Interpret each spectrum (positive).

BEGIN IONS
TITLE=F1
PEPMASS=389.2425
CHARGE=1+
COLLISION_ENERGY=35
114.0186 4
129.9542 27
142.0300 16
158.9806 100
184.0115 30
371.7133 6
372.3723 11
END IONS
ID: Formula candidates: C19H37ClF3O2+ (score 0.19, explains 45%). Retention 71.2 min.

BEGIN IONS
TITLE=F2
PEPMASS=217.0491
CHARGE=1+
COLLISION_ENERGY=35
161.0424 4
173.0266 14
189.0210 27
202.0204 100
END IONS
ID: Best ion formula, uncertain: C12H9O4+. Much of the strong signal is not assigned to this ion. Retention 71.3 min.

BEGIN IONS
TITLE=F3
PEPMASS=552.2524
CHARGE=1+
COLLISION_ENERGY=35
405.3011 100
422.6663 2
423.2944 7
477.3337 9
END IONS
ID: Formula candidates: C22H44NNaO11P+ (score 0.11, explains 74%). Retention 71.3 min.

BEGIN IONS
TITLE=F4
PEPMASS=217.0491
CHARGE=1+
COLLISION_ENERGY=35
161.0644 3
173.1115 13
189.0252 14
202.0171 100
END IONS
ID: Best ion formula, uncertain: C12H9O4+. This scan alone may not settle the call. Much of the strong signal is not assigned to this ion. Retention 71.3 min.

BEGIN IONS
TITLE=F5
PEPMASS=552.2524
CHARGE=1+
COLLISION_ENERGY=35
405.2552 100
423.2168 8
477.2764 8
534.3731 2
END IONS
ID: Formula candidates: C30H38N3O5S+ (score 0.12, explains 87%). Retention 71.3 min.

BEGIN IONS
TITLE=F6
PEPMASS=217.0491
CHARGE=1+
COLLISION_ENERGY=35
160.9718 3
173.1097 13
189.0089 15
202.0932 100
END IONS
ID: Best ion formula, uncertain: C12H9O4+. This scan alone may not settle the call. Much of the strong signal is not assigned to this ion. Retention 71.3 min.

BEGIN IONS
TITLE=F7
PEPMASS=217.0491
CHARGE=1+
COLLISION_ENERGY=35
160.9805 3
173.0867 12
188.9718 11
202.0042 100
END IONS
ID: Best ion formula, uncertain: C12H9O4+. This scan alone may not settle the call. Much of the strong signal is not assigned to this ion. Retention 71.4 min.

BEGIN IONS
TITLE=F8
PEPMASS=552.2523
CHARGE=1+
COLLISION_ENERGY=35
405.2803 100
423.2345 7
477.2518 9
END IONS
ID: Formula candidates: C30H38N3O5S+ (score 0.17, explains 89%). Retention 71.4 min.

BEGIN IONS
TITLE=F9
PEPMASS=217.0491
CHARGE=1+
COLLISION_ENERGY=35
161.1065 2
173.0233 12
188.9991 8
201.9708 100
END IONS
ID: Best ion formula, uncertain: C12H9O4+. This scan alone may not settle the call. Much of the strong signal is not assigned to this ion. Retention 71.4 min.

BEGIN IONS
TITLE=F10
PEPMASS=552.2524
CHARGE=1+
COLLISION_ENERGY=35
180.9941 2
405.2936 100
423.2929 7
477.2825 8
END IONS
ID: No annotation. Retention 71.4 min.

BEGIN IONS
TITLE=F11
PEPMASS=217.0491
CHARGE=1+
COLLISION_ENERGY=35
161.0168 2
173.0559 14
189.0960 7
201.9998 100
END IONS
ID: Best ion formula, uncertain: C12H9O4+. This scan alone may not settle the call. Much of the strong signal is not assigned to this ion. Retention 71.4 min.

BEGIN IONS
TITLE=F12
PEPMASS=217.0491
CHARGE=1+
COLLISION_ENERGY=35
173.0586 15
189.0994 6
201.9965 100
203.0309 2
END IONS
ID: Best ion formula, uncertain: C12H9O4+. This scan alone may not settle the call. Much of the strong signal is not assigned to this ion. Retention 71.5 min.

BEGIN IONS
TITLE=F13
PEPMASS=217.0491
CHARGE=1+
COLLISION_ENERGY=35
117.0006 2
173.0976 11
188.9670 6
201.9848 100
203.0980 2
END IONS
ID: Best ion formula, uncertain: C12H9O4+. This scan alone may not settle the call. Much of the strong signal is not assigned to this ion. Retention 71.5 min.

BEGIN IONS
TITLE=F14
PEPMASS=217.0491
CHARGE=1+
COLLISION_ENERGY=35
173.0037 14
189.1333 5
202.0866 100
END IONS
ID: Best ion formula, uncertain: C12H9O4+. This scan alone may not settle the call. Much of the strong signal is not assigned to this ion. Retention 71.5 min.

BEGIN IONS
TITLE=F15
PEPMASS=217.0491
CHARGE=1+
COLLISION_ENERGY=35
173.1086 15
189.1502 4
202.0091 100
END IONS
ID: Best ion formula, uncertain: C12H9O4+. This scan alone may not settle the call. Much of the strong signal is not assigned to this ion. Retention 71.5 min.

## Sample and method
Listed for the study as a whole: Petroselinum crispum, blank sample
MS platform: LTQ-FT (Thermo Fisher Scientific)
Run details: organism: Petroselinum crispum; tissue: root; cultivar: Paramount; treatment: cultivation shelf grown, 34S labeled
Title: LC-MS analysis of parsley
Repository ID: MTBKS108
